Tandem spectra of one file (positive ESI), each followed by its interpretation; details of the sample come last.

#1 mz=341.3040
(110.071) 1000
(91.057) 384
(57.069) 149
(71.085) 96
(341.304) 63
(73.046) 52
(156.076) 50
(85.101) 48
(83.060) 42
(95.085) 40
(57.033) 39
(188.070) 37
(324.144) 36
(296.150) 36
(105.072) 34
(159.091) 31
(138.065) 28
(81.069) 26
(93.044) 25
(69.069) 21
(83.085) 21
The ion is C21H41O3+. A better scan would help confirm this. Some main peaks are unassigned, so the spectrum may be mixed. tR 5.5 min.

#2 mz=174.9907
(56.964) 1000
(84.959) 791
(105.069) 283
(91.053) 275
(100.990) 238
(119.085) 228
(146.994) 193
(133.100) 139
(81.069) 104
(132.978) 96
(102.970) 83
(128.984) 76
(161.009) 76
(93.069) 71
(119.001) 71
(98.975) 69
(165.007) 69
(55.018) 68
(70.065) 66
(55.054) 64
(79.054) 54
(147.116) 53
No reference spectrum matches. Formula: undetermined. Neutral losses: CO to 146.994, C2H2O3 to 100.990. Fragments with one fitting formula: 55.018 C3H3O+. tR 5.5 min.

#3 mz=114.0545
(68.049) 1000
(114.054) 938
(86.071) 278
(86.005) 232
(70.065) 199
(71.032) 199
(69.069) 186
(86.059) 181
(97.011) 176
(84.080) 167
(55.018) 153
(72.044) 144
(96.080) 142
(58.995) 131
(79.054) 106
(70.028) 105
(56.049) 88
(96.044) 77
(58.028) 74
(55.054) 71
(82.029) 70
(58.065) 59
C5H8NO2+; most likely C5H7NO2 as [M+H]+. No structure assigned. tR 5.5 min.
Annotated peaks: m/z 114.054 precursor; m/z 96.044 C5H6NO+ (loss of H2O); m/z 86.059 C4H8NO+ (loss of CO); m/z 82.029 C4H4NO+ (loss of CH4O); m/z 72.044 C3H6NO+ (loss of C2H2O); m/z 70.065 C4H8N+ (loss of CO2); m/z 70.028 C3H4NO+ (loss of C2H4O); m/z 68.049 C4H6N+ (loss of CH2O2); m/z 58.065 C3H8N+ (loss of C2O2); m/z 58.028 C2H4NO+ (loss of C3H4O); m/z 56.049 C3H6N+ (loss of C2H2O2); m/z 55.054 C4H7+ (loss of CHNO2); m/z 55.018 C3H3O+ (loss of C2H5NO)

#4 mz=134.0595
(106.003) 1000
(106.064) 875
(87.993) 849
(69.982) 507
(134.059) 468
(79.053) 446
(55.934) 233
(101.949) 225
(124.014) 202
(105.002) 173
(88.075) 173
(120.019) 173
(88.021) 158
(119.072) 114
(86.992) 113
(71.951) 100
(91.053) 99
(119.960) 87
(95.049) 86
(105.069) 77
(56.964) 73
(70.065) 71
The ion is C8H8NO+. This ion alone may not settle the call. tR 5.5 min.

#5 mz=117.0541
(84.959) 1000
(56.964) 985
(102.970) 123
Best ion formula, uncertain: C5H9O3+. This spectrum alone may not be enough to confirm it. Some main peaks are unassigned, so the spectrum may be mixed. tR 5.6 min.

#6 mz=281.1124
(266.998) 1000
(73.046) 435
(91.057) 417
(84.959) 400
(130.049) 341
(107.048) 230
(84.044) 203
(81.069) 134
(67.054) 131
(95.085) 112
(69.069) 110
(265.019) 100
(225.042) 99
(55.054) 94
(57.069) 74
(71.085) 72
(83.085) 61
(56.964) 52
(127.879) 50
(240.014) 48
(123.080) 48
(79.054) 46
Reads as metal adduct ion. tR 5.6 min.

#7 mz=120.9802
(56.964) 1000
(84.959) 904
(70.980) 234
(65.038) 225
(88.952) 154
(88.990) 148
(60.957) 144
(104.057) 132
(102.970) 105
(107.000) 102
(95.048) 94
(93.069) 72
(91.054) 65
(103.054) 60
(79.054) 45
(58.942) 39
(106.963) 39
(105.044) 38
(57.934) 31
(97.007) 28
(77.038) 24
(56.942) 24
Likely calcium adduct ion: CaCH5O4+. tR 5.6 min.

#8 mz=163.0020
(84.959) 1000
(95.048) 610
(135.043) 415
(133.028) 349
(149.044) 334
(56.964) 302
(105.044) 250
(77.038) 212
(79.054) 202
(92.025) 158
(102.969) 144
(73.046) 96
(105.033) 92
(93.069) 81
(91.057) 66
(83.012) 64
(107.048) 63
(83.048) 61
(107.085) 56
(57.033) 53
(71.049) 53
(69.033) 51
Likely calcium adduct ion: CaC2H7N2O4+. tR 5.6 min.

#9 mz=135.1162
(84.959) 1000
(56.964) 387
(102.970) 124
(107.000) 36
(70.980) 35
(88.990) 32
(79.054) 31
Best ion formula, uncertain: C10H15+. This ion alone may not settle the call. Some main peaks are unassigned, so the spectrum may be mixed. tR 5.6 min.

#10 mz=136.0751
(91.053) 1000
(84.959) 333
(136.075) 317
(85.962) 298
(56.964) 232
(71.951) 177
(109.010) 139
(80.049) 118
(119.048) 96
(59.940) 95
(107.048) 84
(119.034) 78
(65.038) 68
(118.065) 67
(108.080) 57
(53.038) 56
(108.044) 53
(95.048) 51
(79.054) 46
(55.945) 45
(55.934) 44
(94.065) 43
The ion is C8H10NO+. tR 5.6 min.

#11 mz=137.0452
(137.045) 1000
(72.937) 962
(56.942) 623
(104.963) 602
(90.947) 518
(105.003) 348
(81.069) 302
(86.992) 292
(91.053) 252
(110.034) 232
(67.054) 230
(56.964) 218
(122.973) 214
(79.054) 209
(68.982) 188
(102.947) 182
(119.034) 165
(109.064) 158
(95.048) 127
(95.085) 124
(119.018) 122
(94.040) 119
The ion is C5H5N4O+. Some main peaks are unassigned, so the spectrum may be mixed. tR 5.6 min.

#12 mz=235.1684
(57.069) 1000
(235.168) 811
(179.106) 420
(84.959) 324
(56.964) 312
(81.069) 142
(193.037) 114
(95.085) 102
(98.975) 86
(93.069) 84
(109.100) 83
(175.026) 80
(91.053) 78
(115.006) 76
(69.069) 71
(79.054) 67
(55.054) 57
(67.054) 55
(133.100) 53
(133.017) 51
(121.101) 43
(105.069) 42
Tentatively 3,5-Ditert-butyl-4-hydroxybenzaldehyde, CC(C)(C)c1cc(C=O)cc(C(C)(C)C)c1O or a related isomer (C15H22O2, [M+H]+). tR 5.6 min.
Possible structures for C15H22O2 [M+H]+ (probability): 3,5-Ditert-butyl-4-hydroxybenzaldehyde, CC(C)(C)c1cc(C=O)cc(C(C)(C)C)c1O: 36%; 3,5-Di-tert-butylsalicylaldehyde, CC(C)(C)c1cc(C=O)c(O)c(C(C)(C)C)c1: 12%; something else: 52%
Annotated peaks: m/z 235.168 precursor; m/z 179.106 C11H15O2+ (loss of C4H8); m/z 133.100 C10H13+; m/z 121.101 C9H13+; m/z 109.100 C8H13+; m/z 105.069 C8H9+; m/z 95.085 C7H11+; m/z 93.069 C7H9+; m/z 91.053 C7H7+; m/z 81.069 C6H9+; m/z 79.054 C6H7+; m/z 69.069 C5H9+; m/z 67.054 C5H7+; m/z 57.069 C4H9+; m/z 55.054 C4H7+

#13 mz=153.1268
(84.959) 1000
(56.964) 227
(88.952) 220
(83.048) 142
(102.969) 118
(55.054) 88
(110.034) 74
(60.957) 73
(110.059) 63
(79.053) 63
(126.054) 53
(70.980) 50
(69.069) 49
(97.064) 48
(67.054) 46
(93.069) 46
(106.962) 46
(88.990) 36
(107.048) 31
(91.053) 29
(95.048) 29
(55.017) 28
C10H17O+; most likely C10H16O as [M+H]+. No structure assigned. Some main peaks are unassigned, so the spectrum may be mixed. tR 5.6 min.

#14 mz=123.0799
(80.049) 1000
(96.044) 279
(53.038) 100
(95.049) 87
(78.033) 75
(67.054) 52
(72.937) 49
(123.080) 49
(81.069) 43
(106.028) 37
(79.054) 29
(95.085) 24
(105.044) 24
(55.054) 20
Best ion formula, uncertain: C8H11O+. This ion alone may not settle the call. Some main peaks are unassigned, so the spectrum may be mixed. tR 5.6 min.

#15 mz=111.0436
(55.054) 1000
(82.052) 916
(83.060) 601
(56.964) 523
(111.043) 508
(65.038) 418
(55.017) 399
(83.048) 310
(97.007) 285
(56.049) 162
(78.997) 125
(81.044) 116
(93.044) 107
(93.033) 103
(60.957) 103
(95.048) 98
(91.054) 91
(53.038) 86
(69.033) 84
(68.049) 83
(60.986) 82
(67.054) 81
C6H7O2+; most likely C6H6O2 as [M+H]+. No structure assigned. tR 5.6 min.

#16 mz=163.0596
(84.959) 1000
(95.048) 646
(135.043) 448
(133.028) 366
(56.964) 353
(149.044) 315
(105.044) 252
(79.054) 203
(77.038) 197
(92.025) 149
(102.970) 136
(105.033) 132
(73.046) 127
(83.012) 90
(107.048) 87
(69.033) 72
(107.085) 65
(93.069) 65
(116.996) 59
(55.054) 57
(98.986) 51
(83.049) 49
Best ion formula, uncertain: C6H11O5+. Some main peaks are unassigned, so the spectrum may be mixed. tR 5.6 min.

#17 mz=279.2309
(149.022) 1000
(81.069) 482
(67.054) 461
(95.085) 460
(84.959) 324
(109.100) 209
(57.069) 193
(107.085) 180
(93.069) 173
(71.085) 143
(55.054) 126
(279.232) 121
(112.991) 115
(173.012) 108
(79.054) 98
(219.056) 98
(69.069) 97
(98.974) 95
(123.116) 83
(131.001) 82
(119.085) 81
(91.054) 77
The ion is C18H31O2+. Likely class: Fatty Acyls. tR 5.6 min.
Annotated peaks: m/z 279.232 precursor; m/z 123.116 C9H15+; m/z 119.085 C9H11+; m/z 109.100 C8H13+; m/z 107.085 C8H11+; m/z 95.085 C7H11+; m/z 93.069 C7H9+; m/z 91.054 C7H7+; m/z 81.069 C6H9+; m/z 79.054 C6H7+; m/z 71.085 C5H11+; m/z 69.069 C5H9+; m/z 67.054 C5H7+; m/z 57.069 C4H9+; m/z 55.054 C4H7+

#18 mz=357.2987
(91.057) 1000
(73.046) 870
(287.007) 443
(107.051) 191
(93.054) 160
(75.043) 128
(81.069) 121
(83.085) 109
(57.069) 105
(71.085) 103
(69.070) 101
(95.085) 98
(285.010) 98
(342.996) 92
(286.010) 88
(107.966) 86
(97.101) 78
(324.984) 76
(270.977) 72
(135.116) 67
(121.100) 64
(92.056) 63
Best ion formula, uncertain: C21H41O4+. Some main peaks are unassigned, so the spectrum may be mixed. tR 5.6 min.

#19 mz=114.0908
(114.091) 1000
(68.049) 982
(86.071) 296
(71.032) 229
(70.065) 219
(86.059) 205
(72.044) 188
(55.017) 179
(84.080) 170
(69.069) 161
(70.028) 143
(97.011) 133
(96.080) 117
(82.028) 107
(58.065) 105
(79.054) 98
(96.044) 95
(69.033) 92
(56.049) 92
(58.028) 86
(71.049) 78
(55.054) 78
C6H12NO+; most likely C6H11NO as [M+H]+. No structure assigned. tR 5.6 min.
Possible structures for C6H11NO [M+H]+ (probability): Caprolactam, OC1=NCCCCC1: 33%; 2-imino-4-methylpentanal, CC(C)CC(=N)C=O: 5%; 2-iminohexanal, CCCCC(=N)C=O: 5%; something else: 57%
Annotated peaks: m/z 114.091 precursor; m/z 96.080 C6H10N+ (loss of H2O); m/z 86.059 C4H8NO+ (loss of C2H4); m/z 84.080 C5H10N+ (loss of CH2O); m/z 79.054 C6H7+ (loss of H2O + NH3); m/z 72.044 C3H6NO+ (loss of C3H6); m/z 71.049 C4H7O+ (loss of C2H5N); m/z 70.065 C4H8N+ (loss of C2H4O); m/z 70.028 C3H4NO+ (loss of C3H8); m/z 69.069 C5H9+ (loss of CH3NO); m/z 69.033 C4H5O+ (loss of C2H7N); m/z 68.049 C4H6N+ (loss of C2H6O); m/z 58.065 C3H8N+ (loss of C3H4O); m/z 58.028 C2H4NO+ (loss of C4H8); m/z 56.049 C3H6N+ (loss of C3H6O); m/z 55.054 C4H7+ (loss of C2H5NO); m/z 55.017 C3H3O+ (loss of C3H9N)

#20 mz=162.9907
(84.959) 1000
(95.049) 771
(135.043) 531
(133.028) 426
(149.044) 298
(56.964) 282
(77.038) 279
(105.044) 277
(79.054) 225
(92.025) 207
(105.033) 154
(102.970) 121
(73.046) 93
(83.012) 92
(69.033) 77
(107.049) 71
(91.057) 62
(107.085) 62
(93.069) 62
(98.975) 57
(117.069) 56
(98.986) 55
Likely calcium adduct ion: CaC3H7O5+. tR 5.6 min.

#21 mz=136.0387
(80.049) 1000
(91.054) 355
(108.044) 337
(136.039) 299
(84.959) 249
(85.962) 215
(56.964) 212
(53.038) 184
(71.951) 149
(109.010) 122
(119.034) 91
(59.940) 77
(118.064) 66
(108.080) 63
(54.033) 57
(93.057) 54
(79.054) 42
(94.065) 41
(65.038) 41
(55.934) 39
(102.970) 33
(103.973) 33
[M+H-H2O]+ of C7H7NO3; probably 5-Aminosalicylic acid, Nc1ccc(O)c(C(=O)O)c1 or a near isomer. tR 5.7 min.
Possible structures for C7H7NO3 [M+H-H2O]+ (probability): 5-Aminosalicylic acid, Nc1ccc(O)c(C(=O)O)c1: 29%; 3-aminosalicylic acid, Nc1cccc(C(=O)O)c1O: 6%; 4-aminosalicylic acid, Nc1ccc(C(=O)O)c(O)c1: 5%; something else: 60%
Annotated peaks: m/z 136.039 precursor; m/z 108.044 C6H6NO+ (loss of CO); m/z 80.049 C5H6N+ (loss of C2O2); m/z 65.038 C5H5+ (loss of C2HNO2); m/z 54.033 C3H4N+ (loss of C4H2O2); m/z 53.038 C4H5+ (loss of C3HNO2)

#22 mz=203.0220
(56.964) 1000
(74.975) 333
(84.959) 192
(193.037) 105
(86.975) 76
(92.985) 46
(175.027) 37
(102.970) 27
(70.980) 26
Likely calcium adduct ion: CaC6H11O5+. tR 5.7 min.

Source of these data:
Source: Homo sapiens
Acquired on: Orbitrap Fusion Lumos
Extract: cold ethanol protein precipitation
Method: C18 HSS T3, positive mode
Material: plasma (NIST SRM 1950)
Dataset: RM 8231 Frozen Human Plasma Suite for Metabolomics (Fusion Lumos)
